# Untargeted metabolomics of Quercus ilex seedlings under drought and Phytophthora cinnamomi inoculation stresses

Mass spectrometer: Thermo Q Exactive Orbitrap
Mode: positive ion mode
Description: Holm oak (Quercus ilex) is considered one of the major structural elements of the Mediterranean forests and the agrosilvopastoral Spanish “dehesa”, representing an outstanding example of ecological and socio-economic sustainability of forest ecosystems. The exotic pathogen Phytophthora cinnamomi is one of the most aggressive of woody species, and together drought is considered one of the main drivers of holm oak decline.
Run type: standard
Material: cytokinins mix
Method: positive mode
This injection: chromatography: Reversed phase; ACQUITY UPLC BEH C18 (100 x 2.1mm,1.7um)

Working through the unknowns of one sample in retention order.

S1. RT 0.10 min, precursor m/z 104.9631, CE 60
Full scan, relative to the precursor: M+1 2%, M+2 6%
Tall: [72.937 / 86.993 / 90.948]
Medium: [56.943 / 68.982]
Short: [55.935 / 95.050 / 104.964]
Likely inorganic or metal-containing ion.

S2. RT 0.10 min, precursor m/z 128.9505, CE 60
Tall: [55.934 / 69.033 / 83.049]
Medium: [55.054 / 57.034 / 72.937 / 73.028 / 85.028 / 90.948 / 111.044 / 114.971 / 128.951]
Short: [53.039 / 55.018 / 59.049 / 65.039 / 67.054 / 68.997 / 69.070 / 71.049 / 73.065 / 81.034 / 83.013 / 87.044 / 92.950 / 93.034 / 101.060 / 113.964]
Formula: undetermined. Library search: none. The spectrum may be mixed.

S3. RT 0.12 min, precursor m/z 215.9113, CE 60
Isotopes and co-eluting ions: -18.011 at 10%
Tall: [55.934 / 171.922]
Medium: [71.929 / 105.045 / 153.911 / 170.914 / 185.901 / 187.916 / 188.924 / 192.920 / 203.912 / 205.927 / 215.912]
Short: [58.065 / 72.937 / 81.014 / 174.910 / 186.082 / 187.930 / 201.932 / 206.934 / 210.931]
Likely inorganic or metal-containing ion.

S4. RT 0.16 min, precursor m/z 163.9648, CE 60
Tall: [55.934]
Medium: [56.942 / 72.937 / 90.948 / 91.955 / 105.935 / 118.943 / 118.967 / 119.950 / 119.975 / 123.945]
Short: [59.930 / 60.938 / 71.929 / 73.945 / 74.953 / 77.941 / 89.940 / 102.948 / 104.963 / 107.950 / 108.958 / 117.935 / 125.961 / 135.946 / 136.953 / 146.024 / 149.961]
Likely inorganic or metal-containing ion. The spectrum may be mixed.

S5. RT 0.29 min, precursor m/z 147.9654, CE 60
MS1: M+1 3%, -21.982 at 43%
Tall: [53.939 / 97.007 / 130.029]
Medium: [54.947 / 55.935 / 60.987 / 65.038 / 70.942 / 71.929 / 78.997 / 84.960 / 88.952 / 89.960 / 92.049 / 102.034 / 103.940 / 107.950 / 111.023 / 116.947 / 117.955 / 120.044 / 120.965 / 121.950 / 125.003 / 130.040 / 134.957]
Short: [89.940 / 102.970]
Likely inorganic or metal-containing ion.

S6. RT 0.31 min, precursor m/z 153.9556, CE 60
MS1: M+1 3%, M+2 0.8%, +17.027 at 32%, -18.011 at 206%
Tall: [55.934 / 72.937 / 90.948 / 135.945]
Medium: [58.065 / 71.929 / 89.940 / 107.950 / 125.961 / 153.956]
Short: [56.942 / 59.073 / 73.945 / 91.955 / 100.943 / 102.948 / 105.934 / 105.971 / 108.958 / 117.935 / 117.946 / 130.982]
Likely inorganic or metal-containing ion.

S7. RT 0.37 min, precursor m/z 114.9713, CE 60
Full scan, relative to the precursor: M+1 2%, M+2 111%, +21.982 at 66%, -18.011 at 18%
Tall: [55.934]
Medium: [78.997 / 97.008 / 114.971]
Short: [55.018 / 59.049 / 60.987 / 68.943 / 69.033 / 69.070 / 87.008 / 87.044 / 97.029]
Formula: undetermined. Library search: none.

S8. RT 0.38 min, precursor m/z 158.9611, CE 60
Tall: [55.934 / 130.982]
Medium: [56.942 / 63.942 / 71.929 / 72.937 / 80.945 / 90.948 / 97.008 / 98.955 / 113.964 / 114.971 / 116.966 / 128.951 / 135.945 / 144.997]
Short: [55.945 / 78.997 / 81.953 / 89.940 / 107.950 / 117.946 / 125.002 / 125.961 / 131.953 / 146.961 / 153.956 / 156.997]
Likely inorganic or metal-containing ion. The spectrum may be mixed.

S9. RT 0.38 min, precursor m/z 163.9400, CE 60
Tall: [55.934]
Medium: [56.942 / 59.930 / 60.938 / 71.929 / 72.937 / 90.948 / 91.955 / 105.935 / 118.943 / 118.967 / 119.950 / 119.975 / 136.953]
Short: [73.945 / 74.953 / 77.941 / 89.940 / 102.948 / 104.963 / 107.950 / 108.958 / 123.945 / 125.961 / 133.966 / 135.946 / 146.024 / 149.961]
Likely inorganic or metal-containing ion. The spectrum may be mixed.

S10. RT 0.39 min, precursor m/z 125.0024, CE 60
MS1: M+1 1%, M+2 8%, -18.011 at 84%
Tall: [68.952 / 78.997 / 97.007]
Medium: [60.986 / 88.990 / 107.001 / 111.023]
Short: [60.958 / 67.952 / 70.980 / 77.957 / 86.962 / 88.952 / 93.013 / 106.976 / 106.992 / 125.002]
Losses from the precursor: CO to 97.007, CH2O2 to 78.997, CH2O2 + H2O to 60.986. Formula: undetermined. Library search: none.

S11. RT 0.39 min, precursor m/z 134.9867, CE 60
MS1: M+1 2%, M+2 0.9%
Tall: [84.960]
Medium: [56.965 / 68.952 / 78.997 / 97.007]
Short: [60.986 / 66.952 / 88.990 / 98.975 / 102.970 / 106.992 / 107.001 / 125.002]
Likely inorganic or metal-containing ion.

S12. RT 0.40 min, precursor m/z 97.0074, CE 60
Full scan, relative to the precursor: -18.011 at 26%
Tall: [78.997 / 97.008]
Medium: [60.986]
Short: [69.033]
Losses from the precursor: H2O to 78.997, 2 H2O to 60.986. Formula: undetermined. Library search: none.

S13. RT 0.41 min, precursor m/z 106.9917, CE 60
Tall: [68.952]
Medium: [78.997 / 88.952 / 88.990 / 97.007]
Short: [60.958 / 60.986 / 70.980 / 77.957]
Likely inorganic or metal-containing ion. The spectrum may be mixed.

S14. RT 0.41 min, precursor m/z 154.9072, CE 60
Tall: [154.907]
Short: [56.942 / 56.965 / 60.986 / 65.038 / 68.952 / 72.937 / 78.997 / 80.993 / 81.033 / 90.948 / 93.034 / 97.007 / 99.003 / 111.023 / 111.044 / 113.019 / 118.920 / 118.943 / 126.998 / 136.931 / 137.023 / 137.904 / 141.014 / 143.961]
Formula: undetermined. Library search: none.

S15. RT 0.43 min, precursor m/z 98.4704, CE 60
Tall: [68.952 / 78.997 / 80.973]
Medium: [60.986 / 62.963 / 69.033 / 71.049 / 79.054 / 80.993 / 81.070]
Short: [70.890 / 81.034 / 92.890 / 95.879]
Formula: undetermined. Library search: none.
